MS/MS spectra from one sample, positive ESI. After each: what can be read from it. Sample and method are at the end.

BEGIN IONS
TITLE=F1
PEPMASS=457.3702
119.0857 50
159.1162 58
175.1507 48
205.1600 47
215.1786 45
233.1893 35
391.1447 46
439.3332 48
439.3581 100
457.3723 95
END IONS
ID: By mass alone: 119.0857 C9H11+. Retention time: 311 s.

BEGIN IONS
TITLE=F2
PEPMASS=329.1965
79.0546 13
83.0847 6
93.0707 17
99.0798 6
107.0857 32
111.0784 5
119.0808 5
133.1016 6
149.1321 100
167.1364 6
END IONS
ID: Ion C17H29O6+, likely [M+H]+ of C17H28O6; structure open. A better scan would help confirm this. Retention time: 312 s.
Fragment ions: 79.0546 C6H7+; 83.0847 C6H11+; 93.0707 C7H9+; 99.0798 C6H11O+; 107.0857 C8H11+; 133.1016 C10H13+; 149.1321 C11H17+

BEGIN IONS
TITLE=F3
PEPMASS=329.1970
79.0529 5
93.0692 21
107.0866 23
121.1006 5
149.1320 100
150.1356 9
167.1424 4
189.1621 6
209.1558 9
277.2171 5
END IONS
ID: Ion C17H29O6+, likely [M+H]+ of C17H28O6; structure open. Class: Carboxylic acids and derivatives. Retention time: 312 s.
Fragment ions: 93.0692 C7H9+; 107.0866 C8H11+; 121.1006 C9H13+; 149.1320 C11H17+; 167.1424 C11H19O+

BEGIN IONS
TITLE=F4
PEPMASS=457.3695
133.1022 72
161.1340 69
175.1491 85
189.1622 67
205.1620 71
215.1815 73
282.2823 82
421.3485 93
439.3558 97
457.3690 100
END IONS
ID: Composition C30H49O3+; not identified further. Retention time: 312 s.

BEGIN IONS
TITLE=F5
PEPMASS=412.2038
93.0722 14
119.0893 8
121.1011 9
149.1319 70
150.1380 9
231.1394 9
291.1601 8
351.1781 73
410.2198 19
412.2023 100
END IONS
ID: Ion C19H32NaO8+, likely [M+Na]+ of C19H32O8; structure open. Class: Carboxylic acids and derivatives. The selected precursor is its M+1 isotope peak. Retention time: 313 s.

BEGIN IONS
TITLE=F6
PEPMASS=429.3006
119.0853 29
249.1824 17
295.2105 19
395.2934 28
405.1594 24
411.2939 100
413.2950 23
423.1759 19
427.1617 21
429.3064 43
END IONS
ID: Composition C27H41O4+; not identified further. Retention time: 313 s.

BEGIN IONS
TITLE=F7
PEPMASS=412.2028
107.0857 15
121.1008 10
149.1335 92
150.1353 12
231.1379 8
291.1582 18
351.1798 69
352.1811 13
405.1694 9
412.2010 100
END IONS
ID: Ion C19H32NaO8+, likely [M+Na]+ of C19H32O8; structure open. The selected precursor is its M+1 isotope peak. Retention time: 313 s.

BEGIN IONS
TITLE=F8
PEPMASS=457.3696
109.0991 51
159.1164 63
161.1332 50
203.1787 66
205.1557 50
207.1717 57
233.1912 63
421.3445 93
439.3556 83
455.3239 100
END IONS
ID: By mass alone: 161.1332 C12H17+, 159.1164 C12H15+. Retention time: 313 s.

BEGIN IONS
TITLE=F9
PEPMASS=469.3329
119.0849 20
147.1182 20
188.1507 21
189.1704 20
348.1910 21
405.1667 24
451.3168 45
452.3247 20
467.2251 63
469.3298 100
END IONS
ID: Tentative composition C30H45O4+. Some main peaks are unassigned, so the spectrum may be mixed. Retention time: 314 s.

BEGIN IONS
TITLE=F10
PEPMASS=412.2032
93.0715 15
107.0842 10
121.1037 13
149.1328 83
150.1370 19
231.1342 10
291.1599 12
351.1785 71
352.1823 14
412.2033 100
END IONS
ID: Tentative composition C19H32NaO8+. The selected precursor is its M+1 isotope peak. Retention time: 315 s.

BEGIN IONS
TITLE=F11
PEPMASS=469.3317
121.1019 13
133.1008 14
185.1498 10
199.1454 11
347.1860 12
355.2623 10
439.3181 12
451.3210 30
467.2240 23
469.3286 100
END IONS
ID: Losses from the precursor: H2O to 451.3210. By mass alone: 133.1008 C10H13+, 121.1019 C9H13+. Retention time: 315 s.

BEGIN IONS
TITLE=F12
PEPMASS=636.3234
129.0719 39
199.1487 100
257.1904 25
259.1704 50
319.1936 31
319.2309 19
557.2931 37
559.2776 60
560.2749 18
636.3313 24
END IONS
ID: Tentative composition C29H50NO14+. This ion alone may not settle the call. Retention time: 316 s.
Fragment ions: 199.1487 C15H19+; 257.1904 C18H25O+; 259.1704 C17H23O2+; 319.1936 C22H25NO+•; 319.2309 C23H29N+•; 559.2776 C27H43O12+ (C2H7NO2 lost); 636.3313 C29H50NO14+ precursor

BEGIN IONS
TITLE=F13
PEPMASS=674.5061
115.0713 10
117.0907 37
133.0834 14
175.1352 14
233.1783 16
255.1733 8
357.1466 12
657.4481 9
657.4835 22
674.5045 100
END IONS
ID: Tentative composition C33H72NO12+. A better scan would help confirm this. Retention time: 316 s.

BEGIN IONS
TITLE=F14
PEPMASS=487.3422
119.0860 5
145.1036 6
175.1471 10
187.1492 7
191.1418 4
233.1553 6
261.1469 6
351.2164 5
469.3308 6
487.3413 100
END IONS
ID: Composition C30H47O5+; not identified further. Retention time: 317 s.

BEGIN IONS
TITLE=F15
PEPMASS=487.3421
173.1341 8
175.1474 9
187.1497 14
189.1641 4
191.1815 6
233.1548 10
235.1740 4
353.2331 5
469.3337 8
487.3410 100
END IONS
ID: Composition C30H47O5+; not identified further. A better scan would help confirm this. Retention time: 318 s.

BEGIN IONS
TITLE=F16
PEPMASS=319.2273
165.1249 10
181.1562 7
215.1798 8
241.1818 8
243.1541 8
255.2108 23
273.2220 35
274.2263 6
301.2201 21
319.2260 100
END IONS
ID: Composition C20H31O3+; not identified further. Retention time: 318 s.

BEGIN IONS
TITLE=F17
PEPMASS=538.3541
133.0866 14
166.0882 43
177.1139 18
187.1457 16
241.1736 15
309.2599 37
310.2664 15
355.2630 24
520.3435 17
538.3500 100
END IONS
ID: Losses from the precursor: H2O to 520.3435. By mass alone: 133.0866 C6H13O3+. Commonly read as 133.0866 (polyethylene glycol unit), though other structures fit. Retention time: 320 s.

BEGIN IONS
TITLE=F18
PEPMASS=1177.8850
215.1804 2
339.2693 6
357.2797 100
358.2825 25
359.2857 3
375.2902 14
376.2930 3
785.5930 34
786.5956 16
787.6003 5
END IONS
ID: Tentative composition C71H122N2O9P+. A better scan would help confirm this. Retention time: 320 s.
Fragment ions: 339.2693 C24H35O+; 357.2797 C24H37O2+; 375.2902 C24H39O3+

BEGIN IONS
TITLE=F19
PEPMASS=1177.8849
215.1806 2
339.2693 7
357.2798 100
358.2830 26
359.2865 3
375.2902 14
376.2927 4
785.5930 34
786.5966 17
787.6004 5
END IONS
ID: Tentative composition C71H122N2O9P+. A better scan would help confirm this. Retention time: 321 s.
Fragment ions: 339.2693 C24H35O+; 357.2798 C24H37O2+; 375.2902 C24H39O3+; 786.5966 C51H81NO3P+

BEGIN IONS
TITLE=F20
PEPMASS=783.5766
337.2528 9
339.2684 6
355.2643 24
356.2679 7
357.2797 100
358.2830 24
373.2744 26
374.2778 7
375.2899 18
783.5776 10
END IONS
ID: Tentatively CC(CCC(=O)O)C1CCC2C3C(O)CC4CC(OC(=O)CCC(C)C5CCC6C7C(O)CC8CC(O)CCC8(C)C7CC(O)C56C)CCC4(C)C3CCC12C or a related isomer (C48H78O8, [M+H]+). Retention time: 323 s.
Fragment ions: 337.2528 C24H33O+; 339.2684 C24H35O+; 355.2643 C24H35O2+; 357.2797 C24H37O2+; 373.2744 C24H37O3+; 375.2899 C24H39O3+; 783.5776 C48H79O8+ precursor
Structure candidates for C48H78O8 [M+H]+, most likely first: CC(CCC(=O)O)C1CCC2C3C(O)CC4CC(OC(=O)CCC(C)C5CCC6C7C(O)CC8CC(O)CCC8(C)C7CC(O)C56C)CCC4(C)C3CCC12C, p=38%; CC(CCC(=O)OC1CCC2(C)C(C1)CC(O)C1C2CC(O)C2(C)C(C(C)CCC(=O)O)CCC12)C1CCC2C3CCC4CC(O)CCC4(C)C3CC(O)C12C, p=10%; CC(CCC(=O)OC1CCC2(C)C(C1)CC(O)C1C2CC(O)C2(C)C(C(C)CCC(=O)O)CCC12)C1CCC2C3C(O)CC4CC(O)CCC4(C)C3CCC12C, p=7%; none of these, p=45%

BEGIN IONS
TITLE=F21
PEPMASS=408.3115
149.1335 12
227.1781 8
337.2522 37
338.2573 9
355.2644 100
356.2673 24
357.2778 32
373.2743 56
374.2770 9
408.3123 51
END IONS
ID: Tentatively 7alpha-hydroxy-3-oxo-5beta-cholan-24-oate, CC(CCC(=O)O)C1CCC2C3C(O)CC4CC(=O)CCC4(C)C3CCC12C or a related isomer (C24H38O4, [M+NH4]+). Retention time: 323 s.
Fragment ions: 149.1335 C11H17+; 337.2522 C24H33O+ (H9NO3 lost); 355.2644 C24H35O2+ (2 H2O + NH3 lost); 373.2743 C24H37O3+ (H2O + NH3 lost); 408.3123 C24H42NO4+ precursor
Structure candidates for C24H38O4 [M+NH4]+, most likely first: 7alpha-hydroxy-3-oxo-5beta-cholan-24-oate, CC(CCC(=O)O)C1CCC2C3C(O)CC4CC(=O)CCC4(C)C3CCC12C, p=41%; 12alpha-hydroxy-3-oxo-5beta-cholan-24-oate, CC(CCC(=O)O)C1CCC2C3CCC4CC(=O)CCC4(C)C3CC(O)C12C, p=24%; 3beta-Hydroxy-11-oxo-5beta-cholan-24-oic Acid, CC(CCC(=O)O)C1CCC2C3CCC4CC(O)CCC4(C)C3C(=O)CC12C, p=6%; CC(CCC(=O)O)C1CCC2C3CC(=O)C4CC(O)CCC4(C)C3CCC12C, p=5%; none of these, p=24%

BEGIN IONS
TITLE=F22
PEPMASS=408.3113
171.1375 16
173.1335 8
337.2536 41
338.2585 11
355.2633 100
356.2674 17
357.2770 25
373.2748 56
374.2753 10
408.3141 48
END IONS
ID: Tentatively 7alpha-hydroxy-3-oxo-5beta-cholan-24-oate, CC(CCC(=O)O)C1CCC2C3C(O)CC4CC(=O)CCC4(C)C3CCC12C or a related isomer (C24H38O4, [M+NH4]+). Class: Steroids and steroid derivatives. Retention time: 324 s.
Fragment ions: 171.1375 C10H19O2+; 173.1335 C13H17+; 337.2536 C24H33O+ (H9NO3 lost); 355.2633 C24H35O2+ (2 H2O + NH3 lost); 373.2748 C24H37O3+ (H2O + NH3 lost); 408.3141 C24H42NO4+ precursor
Structure candidates for C24H38O4 [M+NH4]+, most likely first: 7alpha-hydroxy-3-oxo-5beta-cholan-24-oate, CC(CCC(=O)O)C1CCC2C3C(O)CC4CC(=O)CCC4(C)C3CCC12C, p=40%; 12alpha-hydroxy-3-oxo-5beta-cholan-24-oate, CC(CCC(=O)O)C1CCC2C3CCC4CC(=O)CCC4(C)C3CC(O)C12C, p=24%; 3beta-Hydroxy-11-oxo-5beta-cholan-24-oic Acid, CC(CCC(=O)O)C1CCC2C3CCC4CC(O)CCC4(C)C3C(=O)CC12C, p=6%; CC(CCC(=O)O)C1CCC2C3CC(=O)C4CC(O)CCC4(C)C3CCC12C, p=5%; none of these, p=25%

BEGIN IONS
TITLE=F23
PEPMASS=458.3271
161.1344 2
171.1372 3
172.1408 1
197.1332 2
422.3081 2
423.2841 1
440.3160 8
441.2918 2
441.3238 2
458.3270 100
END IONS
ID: Composition C28H44NO4+; not identified further. Retention time: 324 s.

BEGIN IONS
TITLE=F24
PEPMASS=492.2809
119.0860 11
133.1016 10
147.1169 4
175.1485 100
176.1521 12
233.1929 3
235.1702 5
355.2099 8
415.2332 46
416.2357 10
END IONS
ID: Ion C23H42NO10+, likely [M+NH4]+ of C23H38O10; structure open. Retention time: 325 s.
Fragment ions: 119.0860 C9H11+; 133.1016 C10H13+; 147.1169 C11H15+; 175.1485 C13H19+; 235.1702 C15H23O2+; 415.2332 C21H35O8+ (C2H7NO2 lost)
Structure candidates for C23H38O10 [M+NH4]+, most likely first: (4,6,7,9-tetraacetyloxy-5-propyldecan-2-yl) acetate, CCCC(C(CC(C)OC(C)=O)OC(C)=O)C(OC(C)=O)C(CC(C)OC(C)=O)OC(C)=O, p=9%; CCCC(CC(CC(CC(CC(C)OC(C)=O)OC(C)=O)OC(C)=O)OC(C)=O)OC(C)=O (in silico), p=5%; none of these, p=86%

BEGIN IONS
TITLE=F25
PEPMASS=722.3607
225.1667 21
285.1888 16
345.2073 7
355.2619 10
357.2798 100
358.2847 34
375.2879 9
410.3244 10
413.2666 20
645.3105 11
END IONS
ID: Tentative composition C33H56NO16+. This ion alone may not settle the call. Retention time: 325 s.
Fragment ions: 345.2073 C21H29O4+; 355.2619 C24H35O2+; 357.2798 C24H37O2+; 645.3105 C31H49O14+ (C2H7NO2 lost)

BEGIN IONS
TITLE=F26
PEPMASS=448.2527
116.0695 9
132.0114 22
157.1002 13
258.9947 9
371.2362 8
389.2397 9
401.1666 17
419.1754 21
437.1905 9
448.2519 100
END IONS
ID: No confident match or formula. Retention time: 326 s.

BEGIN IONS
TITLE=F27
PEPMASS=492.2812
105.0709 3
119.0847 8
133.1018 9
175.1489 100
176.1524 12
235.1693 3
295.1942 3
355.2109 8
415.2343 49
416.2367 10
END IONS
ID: Ion C23H42NO10+, likely [M+NH4]+ of C23H38O10; structure open. Retention time: 326 s.
Fragment ions: 133.1018 C10H13+; 175.1489 C13H19+; 355.2109 C19H31O6+; 415.2343 C21H35O8+ (C2H7NO2 lost)
Structure candidates for C23H38O10 [M+NH4]+, most likely first: (4,6,7,9-tetraacetyloxy-5-propyldecan-2-yl) acetate, CCCC(C(CC(C)OC(C)=O)OC(C)=O)C(OC(C)=O)C(CC(C)OC(C)=O)OC(C)=O, p=9%; CCCC(CC(CC(CC(CC(C)OC(C)=O)OC(C)=O)OC(C)=O)OC(C)=O)OC(C)=O (in silico), p=5%; none of these, p=86%

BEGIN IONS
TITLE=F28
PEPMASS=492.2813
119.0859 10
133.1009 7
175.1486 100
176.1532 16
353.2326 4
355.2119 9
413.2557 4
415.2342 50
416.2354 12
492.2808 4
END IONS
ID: Ion C23H42NO10+, likely [M+NH4]+ of C23H38O10; structure open. Retention time: 327 s.
Fragment ions: 119.0859 C9H11+; 133.1009 C10H13+; 175.1486 C13H19+; 353.2326 C20H33O5+; 355.2119 C19H31O6+; 413.2557 C22H37O7+ (CH5NO3 lost); 415.2342 C21H35O8+ (C2H7NO2 lost); 492.2808 C23H42NO10+ precursor
Structure candidates for C23H38O10 [M+NH4]+, most likely first: (4,6,7,9-tetraacetyloxy-5-propyldecan-2-yl) acetate, CCCC(C(CC(C)OC(C)=O)OC(C)=O)C(OC(C)=O)C(CC(C)OC(C)=O)OC(C)=O, p=9%; CCCC(CC(CC(CC(CC(C)OC(C)=O)OC(C)=O)OC(C)=O)OC(C)=O)OC(C)=O (in silico), p=5%; none of these, p=86%

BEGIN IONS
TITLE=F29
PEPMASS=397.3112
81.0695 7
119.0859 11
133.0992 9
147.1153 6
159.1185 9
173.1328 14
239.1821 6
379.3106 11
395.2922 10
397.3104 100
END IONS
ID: Tentative composition C27H41O2+. Retention time: 327 s.

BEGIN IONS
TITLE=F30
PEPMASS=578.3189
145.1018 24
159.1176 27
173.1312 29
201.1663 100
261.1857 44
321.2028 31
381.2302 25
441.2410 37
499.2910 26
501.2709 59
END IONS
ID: Tentative composition C27H48NO12+. A better scan would help confirm this. Retention time: 327 s.

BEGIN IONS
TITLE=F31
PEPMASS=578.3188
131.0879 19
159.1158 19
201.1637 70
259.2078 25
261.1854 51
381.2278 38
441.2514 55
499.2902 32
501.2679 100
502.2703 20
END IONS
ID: Tentative composition C27H48NO12+. A better scan would help confirm this. Retention time: 328 s.
Fragment ions: 201.1637 C15H21+; 261.1854 C17H25O2+; 381.2278 C21H33O6+; 499.2902 C26H43O9+ (CH5NO3 lost); 501.2679 C25H41O10+ (C2H7NO2 lost)

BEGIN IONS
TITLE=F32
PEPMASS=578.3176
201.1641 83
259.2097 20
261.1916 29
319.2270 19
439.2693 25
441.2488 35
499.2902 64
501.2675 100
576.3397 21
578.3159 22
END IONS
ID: Tentative composition C27H48NO12+. A better scan would help confirm this. Retention time: 329 s.
Fragment ions: 201.1641 C15H21+; 319.2270 C20H31O3+; 439.2693 C24H39O7+; 441.2488 C23H37O8+; 499.2902 C26H43O9+ (CH5NO3 lost); 578.3159 C27H48NO12+ precursor

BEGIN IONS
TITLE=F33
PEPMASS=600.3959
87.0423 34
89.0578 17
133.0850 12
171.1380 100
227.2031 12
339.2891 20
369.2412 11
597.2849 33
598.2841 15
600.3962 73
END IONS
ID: Composition C28H58NO12+; not identified further. A better scan would help confirm this. Retention time: 329 s.

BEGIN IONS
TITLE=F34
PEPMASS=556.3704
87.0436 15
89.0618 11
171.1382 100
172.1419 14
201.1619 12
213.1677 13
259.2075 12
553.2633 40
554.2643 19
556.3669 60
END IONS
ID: Ion C26H54NO11+, likely [M+NH4]+ of C26H50O11; structure open. A better scan would help confirm this. Retention time: 330 s.
Fragment ions: 87.0436 C4H7O2+; 171.1382 C10H19O2+; 259.2075 C18H27O+; 556.3669 C26H54NO11+ precursor
Structure candidates for C26H50O11 [M+NH4]+, most likely first: CCCCCCCCCC(=O)OCCOCCOCCOCCOCCOCCOCCOCC(=O)O, p=49%; none of these, p=51%

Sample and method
Organism or sample type: Homo sapiens
MS platform: maXis impact HD
This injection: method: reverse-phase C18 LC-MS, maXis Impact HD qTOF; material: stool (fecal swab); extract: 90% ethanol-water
Dataset: American Gut Phase 1 - Metabolomics
